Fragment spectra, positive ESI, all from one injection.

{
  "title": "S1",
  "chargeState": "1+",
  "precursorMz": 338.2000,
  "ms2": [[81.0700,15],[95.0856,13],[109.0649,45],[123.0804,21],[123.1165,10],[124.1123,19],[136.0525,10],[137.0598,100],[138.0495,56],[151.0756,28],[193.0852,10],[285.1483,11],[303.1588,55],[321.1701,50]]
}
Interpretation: Fragments with one fitting formula: 124.1123 C8H14N+, 123.1165 C9H15+, 95.0856 C7H11+, 81.0700 C6H9+. Retention time: 282 s.

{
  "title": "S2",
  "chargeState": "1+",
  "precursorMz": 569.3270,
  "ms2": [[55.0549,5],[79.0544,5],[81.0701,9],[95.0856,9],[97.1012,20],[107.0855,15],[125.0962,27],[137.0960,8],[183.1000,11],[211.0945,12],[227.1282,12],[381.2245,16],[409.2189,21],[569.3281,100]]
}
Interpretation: Best ion formula, uncertain: C28H50NaO10+. Retention time: 281 s.
Peak assignments: 55.0549: C4H7+; 79.0544: C6H7+; 81.0701: C6H9+; 95.0856: C7H11+; 97.1012: C7H13+; 107.0855: C8H11+; 137.0960: C9H13O+; 183.1000: C8H16NaO3+; 211.0945: C9H16NaO4+; 227.1282: C12H19O4+; 381.2245: C19H34NaO6+ (loss of C9H16O4); 409.2189: C20H34NaO7+ (loss of C8H16O3); 569.3281: C28H50NaO10+ (precursor)

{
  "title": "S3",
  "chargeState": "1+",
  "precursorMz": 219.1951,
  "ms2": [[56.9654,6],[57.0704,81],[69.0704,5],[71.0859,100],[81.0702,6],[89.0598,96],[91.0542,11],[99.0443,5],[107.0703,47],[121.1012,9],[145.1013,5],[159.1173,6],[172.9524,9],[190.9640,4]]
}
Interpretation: C12H27O3+; most likely C12H26O3 as [M+H]+. No structure assigned. Retention time: 282 s.
Peak assignments: 57.0704: C4H9+ (loss of C8H18O3); 69.0704: C5H9+ (loss of C7H18O3); 71.0859: C5H11+ (loss of C7H16O3); 81.0702: C6H9+ (loss of C6H18O3); 107.0703: C4H11O3+ (loss of C8H16)
Chance of each structure for C12H26O3 [M+H]+: 2-(2-octoxyethoxy)ethanol, CCCCCCCCOCCOCCO: 0.10; not listed: 0.90

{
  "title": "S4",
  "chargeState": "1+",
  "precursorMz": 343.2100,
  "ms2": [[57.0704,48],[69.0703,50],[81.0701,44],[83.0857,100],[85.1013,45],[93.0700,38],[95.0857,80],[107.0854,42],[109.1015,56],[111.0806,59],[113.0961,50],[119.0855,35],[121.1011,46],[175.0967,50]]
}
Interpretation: Best ion formula, uncertain: C18H31O6+. This scan alone may not settle the call. Retention time: 280 s.
Peak assignments: 57.0704: C4H9+; 69.0703: C5H9+; 81.0701: C6H9+; 83.0857: C6H11+; 85.1013: C6H13+; 93.0700: C7H9+; 95.0857: C7H11+; 107.0854: C8H11+; 109.1015: C8H13+; 111.0806: C7H11O+; 113.0961: C7H13O+; 119.0855: C9H11+; 175.0967: C8H15O4+ (loss of C10H16O2)

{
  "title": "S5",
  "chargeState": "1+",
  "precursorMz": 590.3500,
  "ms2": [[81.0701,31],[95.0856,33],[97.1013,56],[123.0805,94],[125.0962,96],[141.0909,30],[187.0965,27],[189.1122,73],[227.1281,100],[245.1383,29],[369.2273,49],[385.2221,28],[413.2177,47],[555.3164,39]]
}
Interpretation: Best ion formula, uncertain: C29H52NO11+. Retention time: 280 s.
Peak assignments: 81.0701: C6H9+; 95.0856: C7H11+; 97.1013: C7H13+; 141.0909: C8H13O2+; 187.0965: C9H15O4+; 189.1122: C9H17O4+; 227.1281: C12H19O4+; 245.1383: C12H21O5+; 369.2273: C20H33O6+; 385.2221: C20H33O7+; 413.2177: C21H33O8+ (loss of C8H19NO3); 555.3164: C29H47O10+ (loss of H2O + NH3)

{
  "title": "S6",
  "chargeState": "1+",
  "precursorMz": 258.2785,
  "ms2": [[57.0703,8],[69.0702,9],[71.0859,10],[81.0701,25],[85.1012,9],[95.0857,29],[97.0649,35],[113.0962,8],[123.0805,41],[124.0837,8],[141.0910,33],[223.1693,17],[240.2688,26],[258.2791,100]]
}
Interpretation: Ion formula C16H36NO+; adduct and structure open. Retention time: 281 s.

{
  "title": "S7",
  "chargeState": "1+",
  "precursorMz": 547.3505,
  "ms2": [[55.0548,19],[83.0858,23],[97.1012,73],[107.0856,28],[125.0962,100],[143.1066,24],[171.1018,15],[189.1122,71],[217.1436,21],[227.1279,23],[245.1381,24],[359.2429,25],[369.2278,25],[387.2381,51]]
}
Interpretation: C28H51O10+; most likely C28H50O10 as [M+H]+. No structure assigned. Retention time: 281 s.
Peak assignments: 55.0548: C4H7+; 83.0858: C6H11+; 97.1012: C7H13+; 107.0856: C8H11+; 143.1066: C8H15O2+; 171.1018: C9H15O3+; 189.1122: C9H17O4+; 217.1436: C11H21O4+; 227.1279: C12H19O4+; 245.1381: C12H21O5+; 359.2429: C19H35O6+ (loss of C9H16O4); 369.2278: C20H33O6+ (loss of C8H18O4); 387.2381: C20H35O7+ (loss of C8H16O3)

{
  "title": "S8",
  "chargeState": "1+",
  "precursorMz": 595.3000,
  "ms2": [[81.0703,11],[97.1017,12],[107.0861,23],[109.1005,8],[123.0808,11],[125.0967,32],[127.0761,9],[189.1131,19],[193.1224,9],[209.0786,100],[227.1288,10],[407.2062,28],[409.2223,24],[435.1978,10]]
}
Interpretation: Fragments with one fitting formula: 127.0761 C7H11O2+, 109.1005 C8H13+, 107.0861 C8H11+, 97.1017 C7H13+, 81.0703 C6H9+. Retention time: 281 s.

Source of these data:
Species: Homo sapiens
Mass spectrometer: Q Exactive
Sample metadata: extract: ethanol-water (9:1); material: arm skin; method: C18 positive ESI, Q Exactive; clinical group: healthy
Title: Amerindians UrbanizationGradient
Keywords: feces, urine, skin, urban
MassIVE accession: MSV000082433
